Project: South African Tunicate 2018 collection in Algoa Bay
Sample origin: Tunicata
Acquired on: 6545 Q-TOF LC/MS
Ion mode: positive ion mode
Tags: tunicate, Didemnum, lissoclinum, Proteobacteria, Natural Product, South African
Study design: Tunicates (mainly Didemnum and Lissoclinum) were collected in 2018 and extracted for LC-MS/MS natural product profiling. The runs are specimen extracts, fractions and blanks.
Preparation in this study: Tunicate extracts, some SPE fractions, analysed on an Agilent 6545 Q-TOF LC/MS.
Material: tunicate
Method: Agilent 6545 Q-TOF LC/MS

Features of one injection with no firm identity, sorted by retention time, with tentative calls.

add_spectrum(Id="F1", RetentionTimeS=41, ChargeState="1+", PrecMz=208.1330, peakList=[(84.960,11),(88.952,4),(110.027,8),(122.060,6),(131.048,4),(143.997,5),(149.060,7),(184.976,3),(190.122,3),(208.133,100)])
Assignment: Ion formula C12H18NO2+; adduct and structure open.

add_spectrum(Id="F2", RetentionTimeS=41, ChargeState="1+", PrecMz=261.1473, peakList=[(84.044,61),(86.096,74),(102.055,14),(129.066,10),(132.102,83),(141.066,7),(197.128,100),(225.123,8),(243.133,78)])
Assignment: Fragments with one fitting formula: 86.096 C5H12N+, 84.044 C4H6NO+.

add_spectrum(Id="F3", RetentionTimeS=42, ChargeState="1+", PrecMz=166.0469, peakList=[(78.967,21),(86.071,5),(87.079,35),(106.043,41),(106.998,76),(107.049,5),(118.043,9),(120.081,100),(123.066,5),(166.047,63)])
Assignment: Ion formula C4H12N3S2+; adduct and structure open. Likely class: Organic disulfides.
Annotated peaks: 166.047 precursor; 118.043 C3H8N3S+; 106.998 C3H7S2+; 86.071 C3H8N3+; 78.967 CH3S2+

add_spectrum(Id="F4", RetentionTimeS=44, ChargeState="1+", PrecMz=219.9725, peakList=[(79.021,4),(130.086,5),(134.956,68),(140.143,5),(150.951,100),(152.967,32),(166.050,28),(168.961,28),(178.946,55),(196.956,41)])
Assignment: Reads as inorganic or metal-containing ion.

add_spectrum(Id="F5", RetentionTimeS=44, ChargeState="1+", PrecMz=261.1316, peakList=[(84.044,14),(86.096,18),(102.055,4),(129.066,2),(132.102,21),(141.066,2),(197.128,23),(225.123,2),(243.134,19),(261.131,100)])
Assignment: Fragments with one fitting formula: 141.066 C6H9N2O2+, 132.102 C6H14NO2+, 129.066 C5H9N2O2+, 102.055 C4H8NO2+, 86.096 C5H12N+, 84.044 C4H6NO+.

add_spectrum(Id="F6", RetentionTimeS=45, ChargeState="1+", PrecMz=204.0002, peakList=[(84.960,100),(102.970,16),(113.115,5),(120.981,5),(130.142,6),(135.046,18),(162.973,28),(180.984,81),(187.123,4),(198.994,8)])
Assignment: Reads as inorganic or metal-containing ion.

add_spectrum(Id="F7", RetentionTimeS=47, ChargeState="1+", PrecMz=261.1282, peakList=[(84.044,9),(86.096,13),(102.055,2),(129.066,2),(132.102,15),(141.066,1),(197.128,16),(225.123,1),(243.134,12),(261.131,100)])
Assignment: Fragments with one fitting formula: 141.066 C6H9N2O2+, 132.102 C6H14NO2+, 129.066 C5H9N2O2+, 102.055 C4H8NO2+, 86.096 C5H12N+, 84.044 C4H6NO+.

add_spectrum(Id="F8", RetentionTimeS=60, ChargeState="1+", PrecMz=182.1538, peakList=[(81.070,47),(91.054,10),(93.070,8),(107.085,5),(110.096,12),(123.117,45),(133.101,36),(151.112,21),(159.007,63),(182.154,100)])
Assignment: Ion formula C11H20NO+; adduct and structure open.
Annotated peaks: 182.154 precursor; 151.112 C10H15O+; 133.101 C10H13+; 123.117 C9H15+; 110.096 C7H12N+; 107.085 C8H11+; 93.070 C7H9+; 91.054 C7H7+; 81.070 C6H9+

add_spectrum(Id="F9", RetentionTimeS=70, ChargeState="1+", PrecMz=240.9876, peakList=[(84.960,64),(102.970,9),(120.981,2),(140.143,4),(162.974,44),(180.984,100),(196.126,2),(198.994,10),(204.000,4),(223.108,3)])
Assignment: Reads as inorganic or metal-containing ion.

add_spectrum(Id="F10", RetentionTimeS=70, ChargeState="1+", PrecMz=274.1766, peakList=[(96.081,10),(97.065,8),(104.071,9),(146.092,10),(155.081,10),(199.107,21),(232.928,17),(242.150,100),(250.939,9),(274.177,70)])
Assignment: Mass differences fit CH4O to 242.150. Fragments with one fitting formula: 155.081 C7H11N2O2+, 146.092 C5H12N3O2+, 104.071 C4H10NO2+, 97.065 C6H9O+, 96.081 C6H10N+.

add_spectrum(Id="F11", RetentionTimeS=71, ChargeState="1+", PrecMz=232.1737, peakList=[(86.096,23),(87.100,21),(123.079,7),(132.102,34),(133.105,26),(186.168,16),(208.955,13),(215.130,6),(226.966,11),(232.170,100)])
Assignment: Ion formula C11H23N2O3+; adduct and structure open. What was isolated is the M+1 isotope of that ion.

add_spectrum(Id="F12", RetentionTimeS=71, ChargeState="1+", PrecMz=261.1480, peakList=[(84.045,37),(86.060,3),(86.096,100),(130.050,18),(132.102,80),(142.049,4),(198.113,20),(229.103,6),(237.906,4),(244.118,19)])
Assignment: Fragments with one fitting formula: 86.096 C5H12N+, 84.045 C4H6NO+.

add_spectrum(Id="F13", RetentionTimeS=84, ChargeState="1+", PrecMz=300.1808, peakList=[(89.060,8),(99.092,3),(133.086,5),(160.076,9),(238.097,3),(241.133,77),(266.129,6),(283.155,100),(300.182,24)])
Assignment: Ion C16H22N5O+, likely [M+H]+ of C16H21N5O; structure open.
Possible structures for C16H21N5O [M+H]+ (probability): N=C(N)NCCCCC1=NCCc2c1[nH]c1cc(O)ccc21 (in silico) 0.11; N=C(N)NCCCCC1=NCCc2c1[nH]c1ccc(O)cc21 (in silico) 0.03; not listed 0.86
Annotated peaks: 300.182 precursor; 283.155 C16H19N4O+; 241.133 C15H17N2O+; 160.076 C10H10NO+

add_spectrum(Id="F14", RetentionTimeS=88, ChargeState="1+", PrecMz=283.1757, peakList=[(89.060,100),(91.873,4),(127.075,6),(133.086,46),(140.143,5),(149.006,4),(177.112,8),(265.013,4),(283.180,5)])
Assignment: Likely Hexaethylene glycol, OCCOCCOCCOCCOCCOCCO (C12H26O7, [M+H]+). Likely class: Organooxygen compounds.
Possible structures for C12H26O7 [M+H]+ (probability): Hexaethylene glycol, OCCOCCOCCOCCOCCOCCO 0.82; not listed 0.18
Annotated peaks: 177.112 C8H17O4+ from *CCOCCOCCOCCO; 133.086 C6H13O3+ from *CCOCCOCCO; 127.075 C7H11O2+; 89.060 C4H9O2+ from *CCOCCO

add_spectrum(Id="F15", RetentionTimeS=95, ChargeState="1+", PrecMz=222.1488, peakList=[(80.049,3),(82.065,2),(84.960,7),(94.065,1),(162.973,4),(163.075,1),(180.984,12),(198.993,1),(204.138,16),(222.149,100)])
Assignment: Ion formula C13H20NO2+; adduct and structure open.

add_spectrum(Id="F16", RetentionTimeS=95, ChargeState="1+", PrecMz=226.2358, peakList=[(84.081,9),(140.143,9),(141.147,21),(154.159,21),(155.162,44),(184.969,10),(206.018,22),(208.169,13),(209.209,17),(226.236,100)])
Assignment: Mass differences fit NH3 to 209.209.

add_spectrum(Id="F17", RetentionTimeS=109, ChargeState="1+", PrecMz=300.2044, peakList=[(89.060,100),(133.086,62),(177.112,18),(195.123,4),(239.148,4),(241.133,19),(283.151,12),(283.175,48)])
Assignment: Fragments with one fitting formula: 89.060 C4H9O2+.

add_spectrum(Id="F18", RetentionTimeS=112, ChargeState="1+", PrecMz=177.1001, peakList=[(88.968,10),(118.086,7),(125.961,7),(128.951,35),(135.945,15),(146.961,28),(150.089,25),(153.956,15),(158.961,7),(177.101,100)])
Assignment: Mass differences fit HCN to 150.089. Fragments with one fitting formula: 118.086 C5H12NO2+.

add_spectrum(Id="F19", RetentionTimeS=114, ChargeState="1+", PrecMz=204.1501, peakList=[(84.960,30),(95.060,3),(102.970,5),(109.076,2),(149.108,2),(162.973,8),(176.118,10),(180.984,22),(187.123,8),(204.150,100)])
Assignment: Mass differences fit NH3 to 187.123, C2H4 to 176.118. Fragments with one fitting formula: 149.108 C9H13N2+, 109.076 C6H9N2+, 95.060 C5H7N2+.

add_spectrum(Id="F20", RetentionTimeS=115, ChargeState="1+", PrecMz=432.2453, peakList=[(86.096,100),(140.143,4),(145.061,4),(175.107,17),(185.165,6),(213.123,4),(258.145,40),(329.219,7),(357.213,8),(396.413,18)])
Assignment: Fragments with one fitting formula: 86.096 C5H12N+.

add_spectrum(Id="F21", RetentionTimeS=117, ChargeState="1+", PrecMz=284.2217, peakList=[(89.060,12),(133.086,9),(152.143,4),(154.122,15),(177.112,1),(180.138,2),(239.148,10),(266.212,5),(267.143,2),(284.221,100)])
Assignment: Best ion formula, uncertain: C16H30NO3+.
Possible structures for C16H29NO3 [M+H]+ (probability): 2-[1-[(heptanoylamino)methyl]cyclohexyl]acetic acid, CCCCCCC(=O)NCC1(CC(=O)O)CCCCC1 0.10; not listed 0.90
Annotated peaks: 284.221 precursor; 266.212 C16H28NO2+; 180.138 C11H18NO+; 154.122 C9H16NO+; 152.143 C10H18N+

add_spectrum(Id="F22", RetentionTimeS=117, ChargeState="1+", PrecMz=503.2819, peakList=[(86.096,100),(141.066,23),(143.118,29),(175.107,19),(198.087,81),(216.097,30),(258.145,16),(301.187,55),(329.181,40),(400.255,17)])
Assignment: Best ion formula, uncertain: C21H39N6O8+.
Annotated peaks: 400.255 C18H34N5O5+; 329.181 C14H25N4O5+; 301.187 C13H25N4O4+; 258.145 C11H20N3O4+; 216.097 C8H14N3O4+; 198.087 C8H12N3O3+; 175.107 C7H15N2O3+; 143.118 C7H15N2O+; 141.066 C6H9N2O2+; 86.096 C5H12N+

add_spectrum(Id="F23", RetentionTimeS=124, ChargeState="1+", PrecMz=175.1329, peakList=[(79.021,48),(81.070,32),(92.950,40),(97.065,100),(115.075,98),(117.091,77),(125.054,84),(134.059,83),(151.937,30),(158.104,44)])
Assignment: Ion C9H19O3+, likely [M+H]+ of C9H18O3; structure open.

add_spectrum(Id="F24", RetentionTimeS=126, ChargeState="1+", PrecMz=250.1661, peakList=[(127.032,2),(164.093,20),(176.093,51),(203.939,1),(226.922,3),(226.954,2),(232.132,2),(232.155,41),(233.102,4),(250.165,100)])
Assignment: Mass differences fit H2O to 232.155. Ranked ion formulas (unconfirmed): C12H20N5O+ 0.90. If right, neutral C12H19N5O, [M+H]+. If C12H20N5O+: fragment formulas: 232.155 C12H18N5+, 176.093 C8H10N5+, 164.093 C7H10N5+.

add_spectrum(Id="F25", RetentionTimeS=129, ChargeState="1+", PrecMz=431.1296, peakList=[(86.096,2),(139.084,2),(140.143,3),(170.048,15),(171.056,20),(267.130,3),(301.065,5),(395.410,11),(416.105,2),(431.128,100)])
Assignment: Fragments with one fitting formula: 140.143 C9H18N+, 86.096 C5H12N+.

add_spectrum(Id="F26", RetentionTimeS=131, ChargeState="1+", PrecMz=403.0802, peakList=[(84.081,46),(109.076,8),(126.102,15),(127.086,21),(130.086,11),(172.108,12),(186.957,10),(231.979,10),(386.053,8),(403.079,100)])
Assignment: Mass differences fit NH3 to 386.053. Fragments with one fitting formula: 172.108 C7H14N3O2+, 130.086 C6H12NO2+, 127.086 C6H11N2O+, 126.102 C6H12N3+, 109.076 C6H9N2+, 84.081 C5H10N+.

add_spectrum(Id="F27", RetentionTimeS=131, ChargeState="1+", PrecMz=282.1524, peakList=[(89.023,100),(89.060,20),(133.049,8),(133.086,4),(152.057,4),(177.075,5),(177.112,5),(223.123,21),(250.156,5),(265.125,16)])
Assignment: Mass differences fit NH3 to 265.125. Fragments with one fitting formula: 89.060 C4H9O2+.

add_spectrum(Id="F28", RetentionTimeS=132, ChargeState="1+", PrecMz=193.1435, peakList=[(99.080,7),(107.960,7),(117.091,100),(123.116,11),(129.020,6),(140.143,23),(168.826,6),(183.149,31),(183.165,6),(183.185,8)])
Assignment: Best ion formula, uncertain: C9H21O4+.
Annotated peaks: 117.091 C6H13O2+; 99.080 C6H11O+

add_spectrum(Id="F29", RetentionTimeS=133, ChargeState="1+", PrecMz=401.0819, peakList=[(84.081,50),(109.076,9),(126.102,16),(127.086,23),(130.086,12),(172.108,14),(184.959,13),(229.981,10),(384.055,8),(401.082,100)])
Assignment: Best ion formula, uncertain: C15H22BrN4O4+.
Annotated peaks: 401.082 precursor; 384.055 C15H19BrN3O4+; 229.981 C8H9BrNO2+; 184.959 C7H6BrO+; 172.108 C7H14N3O2+; 130.086 C6H12NO2+; 127.086 C6H11N2O+; 126.102 C6H12N3+; 109.076 C6H9N2+; 84.081 C5H10N+

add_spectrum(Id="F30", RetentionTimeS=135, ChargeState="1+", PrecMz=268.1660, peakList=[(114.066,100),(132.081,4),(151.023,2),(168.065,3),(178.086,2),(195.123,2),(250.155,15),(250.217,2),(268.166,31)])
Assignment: Best ion formula, uncertain: C13H22N3O3+.
Annotated peaks: 268.166 precursor; 250.155 C13H20N3O2+; 132.081 C9H10N+; 114.066 C4H8N3O+

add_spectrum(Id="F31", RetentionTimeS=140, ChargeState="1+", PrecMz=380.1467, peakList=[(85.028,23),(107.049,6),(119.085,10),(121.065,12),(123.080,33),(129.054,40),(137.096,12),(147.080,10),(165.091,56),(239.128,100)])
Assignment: Mass differences fit C2H8NO4P to 239.128. Fragments with one fitting formula: 137.096 C9H13O+, 129.054 C6H9O3+, 123.080 C8H11O+, 121.065 C8H9O+, 119.085 C9H11+, 107.049 C7H7O+, 85.028 C4H5O2+. Ranked ion formulas (unconfirmed): C20H23NNaO5+ 0.16.

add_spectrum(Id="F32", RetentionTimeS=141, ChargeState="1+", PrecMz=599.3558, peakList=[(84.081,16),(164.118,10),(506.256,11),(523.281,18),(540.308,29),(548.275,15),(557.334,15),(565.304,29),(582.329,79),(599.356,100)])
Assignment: Mass differences fit NH3 to 582.329. Fragments with one fitting formula: 84.081 C5H10N+. Ranked ion formulas (unconfirmed): C34H48N4NaO4+ 0.09.

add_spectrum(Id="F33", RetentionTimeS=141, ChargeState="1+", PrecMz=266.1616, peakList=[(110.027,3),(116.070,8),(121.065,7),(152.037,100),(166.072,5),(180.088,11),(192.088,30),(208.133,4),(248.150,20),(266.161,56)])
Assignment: Mass differences fit H2O to 248.150. Fragments with one fitting formula: 116.070 C5H10NO2+.

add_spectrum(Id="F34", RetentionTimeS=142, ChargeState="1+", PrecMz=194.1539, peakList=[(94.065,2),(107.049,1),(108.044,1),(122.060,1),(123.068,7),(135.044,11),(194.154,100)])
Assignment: Ion C12H20NO+, likely [M+H]+ of C12H19NO; structure open.
